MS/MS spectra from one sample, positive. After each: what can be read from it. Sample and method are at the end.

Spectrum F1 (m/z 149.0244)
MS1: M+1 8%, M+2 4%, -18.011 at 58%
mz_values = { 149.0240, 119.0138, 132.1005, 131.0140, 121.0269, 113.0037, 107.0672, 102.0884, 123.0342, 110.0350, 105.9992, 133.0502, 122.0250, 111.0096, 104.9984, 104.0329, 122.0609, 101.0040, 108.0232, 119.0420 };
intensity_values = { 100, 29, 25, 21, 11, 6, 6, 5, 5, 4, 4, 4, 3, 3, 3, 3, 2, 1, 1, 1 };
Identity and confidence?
Mass differences fit H2O to 131.0140, CH2O to 119.0138, 2 H2O to 113.0037. Elutes at 12.3 min. Collision energy 9.

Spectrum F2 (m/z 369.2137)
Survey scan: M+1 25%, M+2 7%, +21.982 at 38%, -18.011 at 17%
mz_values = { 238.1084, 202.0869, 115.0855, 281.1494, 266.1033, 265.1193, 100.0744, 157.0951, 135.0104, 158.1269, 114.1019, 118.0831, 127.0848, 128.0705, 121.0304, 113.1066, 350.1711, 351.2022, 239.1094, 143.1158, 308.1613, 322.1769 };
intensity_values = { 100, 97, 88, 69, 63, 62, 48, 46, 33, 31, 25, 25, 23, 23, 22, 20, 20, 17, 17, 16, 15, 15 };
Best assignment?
Mass differences fit H2O to 351.2022. Low-mass fragments fit 158.1269 C7H16N3O+, 115.0855 C5H11N2O+, 114.1019 C5H12N3+, 113.1066 C6H13N2+, 100.0744 C5H10NO+. Elutes at 12.3 min. Collision energy 27.

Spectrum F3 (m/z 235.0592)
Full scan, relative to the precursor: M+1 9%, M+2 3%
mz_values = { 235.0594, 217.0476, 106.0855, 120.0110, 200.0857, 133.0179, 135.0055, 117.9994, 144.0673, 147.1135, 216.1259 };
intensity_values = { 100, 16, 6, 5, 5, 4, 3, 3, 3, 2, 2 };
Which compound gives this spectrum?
Mass differences fit H2O to 217.0476. Low-mass fragments fit 106.0855 C4H12NO2+. Elutes at 12.3 min. Collision energy 16.

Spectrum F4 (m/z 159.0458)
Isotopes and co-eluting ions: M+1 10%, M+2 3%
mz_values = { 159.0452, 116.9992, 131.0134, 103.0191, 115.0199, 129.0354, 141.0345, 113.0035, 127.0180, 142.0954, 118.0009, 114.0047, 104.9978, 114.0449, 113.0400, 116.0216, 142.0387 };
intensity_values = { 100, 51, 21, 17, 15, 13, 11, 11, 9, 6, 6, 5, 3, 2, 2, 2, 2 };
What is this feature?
Mass differences fit H2O to 141.0345, C2H4 to 131.0134, CH2O to 129.0354, C3H6 to 116.9992. Elutes at 12.3 min. Collision energy 10.

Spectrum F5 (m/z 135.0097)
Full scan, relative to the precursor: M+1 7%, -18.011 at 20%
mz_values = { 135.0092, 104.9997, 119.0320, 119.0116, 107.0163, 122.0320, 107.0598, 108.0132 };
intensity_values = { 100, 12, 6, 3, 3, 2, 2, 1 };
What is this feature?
Mass differences fit CH2O to 104.9997. Elutes at 12.3 min. Collision energy 8.

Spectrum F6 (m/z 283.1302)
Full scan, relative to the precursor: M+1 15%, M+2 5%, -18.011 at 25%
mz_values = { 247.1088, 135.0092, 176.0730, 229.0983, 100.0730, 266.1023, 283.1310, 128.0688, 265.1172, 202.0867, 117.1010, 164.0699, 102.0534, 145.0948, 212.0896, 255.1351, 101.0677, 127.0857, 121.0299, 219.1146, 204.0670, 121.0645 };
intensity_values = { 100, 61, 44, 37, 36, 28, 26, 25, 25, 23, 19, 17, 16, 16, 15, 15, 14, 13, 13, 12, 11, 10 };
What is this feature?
Ion C10H23N2O5S+, likely [M+H]+ of C10H22N2O5S; structure open. Elutes at 12.3 min. Collision energy 20.
Peaks:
  102.0534 C4H8NO2+
  117.1010 C5H13N2O+
  121.0299 C4H9O2S+
  121.0645 C8H9O+
  127.0857 C6H11N2O+
  128.0688 C6H10NO2+
  135.0092 C4H7O3S+
  145.0948 C6H13N2O2+
  164.0699 C9H10NO2+
  176.0730 C7H14NO2S+
  202.0867 C9H16NO2S+
  204.0670 C8H14NO3S+
  219.1146 C9H19N2O2S+
  229.0983 C10H17N2O2S+
  247.1088 C10H19N2O3S+
  255.1351 C9H23N2O4S+
  266.1023 C10H20NO5S+
  283.1310 precursor

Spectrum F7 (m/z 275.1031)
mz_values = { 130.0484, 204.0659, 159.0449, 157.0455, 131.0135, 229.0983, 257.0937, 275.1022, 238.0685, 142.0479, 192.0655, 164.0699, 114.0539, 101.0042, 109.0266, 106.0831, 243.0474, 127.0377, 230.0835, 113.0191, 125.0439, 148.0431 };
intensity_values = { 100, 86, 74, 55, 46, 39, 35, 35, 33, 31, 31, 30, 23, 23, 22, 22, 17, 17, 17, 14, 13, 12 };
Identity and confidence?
Mass differences fit CH2O2 to 229.0983. Low-mass fragments fit 130.0484 C5H8NO3+, 127.0377 C6H7O3+, 114.0539 C5H8NO2+. Elutes at 12.3 min. Collision energy 20.

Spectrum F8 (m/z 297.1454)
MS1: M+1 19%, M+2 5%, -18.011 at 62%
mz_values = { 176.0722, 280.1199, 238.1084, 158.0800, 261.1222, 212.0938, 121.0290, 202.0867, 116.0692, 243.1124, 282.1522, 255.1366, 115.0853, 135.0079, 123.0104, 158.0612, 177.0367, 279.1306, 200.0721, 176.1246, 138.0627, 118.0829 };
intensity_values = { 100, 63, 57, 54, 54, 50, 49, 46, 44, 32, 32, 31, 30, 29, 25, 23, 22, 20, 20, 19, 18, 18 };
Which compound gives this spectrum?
Mass differences fit 3 H2O to 243.1124. Low-mass fragments fit 116.0692 C5H10NO2+, 115.0853 C5H11N2O+. Elutes at 12.3 min. Collision energy 21.

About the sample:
Species: Homo sapiens
MS platform: Agilent 6550 QTOF
Material: follicular fluid
Clinical group: unexplained infertility
Method: HILIC positive mode
This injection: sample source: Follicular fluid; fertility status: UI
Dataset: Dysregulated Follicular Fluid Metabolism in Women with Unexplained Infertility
